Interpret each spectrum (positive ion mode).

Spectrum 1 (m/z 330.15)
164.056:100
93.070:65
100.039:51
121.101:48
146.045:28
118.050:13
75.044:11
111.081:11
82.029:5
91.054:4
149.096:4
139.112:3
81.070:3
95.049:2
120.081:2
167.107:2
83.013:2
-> Fragments with one fitting formula: 121.101 C9H13+, 118.050 C4H8NO3+, 111.081 C7H11O+, 100.039 C4H6NO2+, 93.070 C7H9+, 82.029 C4H4NO+, 75.044 C3H7O2+. No confident formula. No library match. It comes off at 3.3 min.

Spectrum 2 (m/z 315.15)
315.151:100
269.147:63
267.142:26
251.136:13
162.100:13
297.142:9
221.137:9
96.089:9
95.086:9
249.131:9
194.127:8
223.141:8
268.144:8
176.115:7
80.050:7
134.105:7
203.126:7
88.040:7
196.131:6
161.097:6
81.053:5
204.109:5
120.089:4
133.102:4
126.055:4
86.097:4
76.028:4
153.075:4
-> Fragments with one fitting formula: 133.102 C10H13+, 126.055 C6H8NO2+, 95.086 C7H11+, 88.040 C3H6NO2+, 86.097 C5H12N+, 80.050 C5H6N+. No confident formula. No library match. It comes off at 3.4 min.

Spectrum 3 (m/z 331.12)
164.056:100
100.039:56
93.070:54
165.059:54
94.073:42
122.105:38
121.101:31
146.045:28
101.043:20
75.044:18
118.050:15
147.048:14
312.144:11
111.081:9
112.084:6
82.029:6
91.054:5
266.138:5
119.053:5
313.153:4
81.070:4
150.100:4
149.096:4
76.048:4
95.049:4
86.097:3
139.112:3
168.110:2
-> Fragments with one fitting formula: 121.101 C9H13+, 118.050 C4H8NO3+, 111.081 C7H11O+, 100.039 C4H6NO2+, 93.070 C7H9+, 91.054 C7H7+, 82.029 C4H4NO+, 75.044 C3H7O2+. No confident formula. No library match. It comes off at 3.4 min.

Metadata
Source given for the study: environmental samples
MS platform: Q Exactive
This injection: method: C18 reverse phase, positive ESI, Q Exactive; material: seawater dissolved organic matter; extract: PPL solid-phase extraction, methanol elution; latitude and longitude as deposited: 34.85 N, 121.45 W
Title: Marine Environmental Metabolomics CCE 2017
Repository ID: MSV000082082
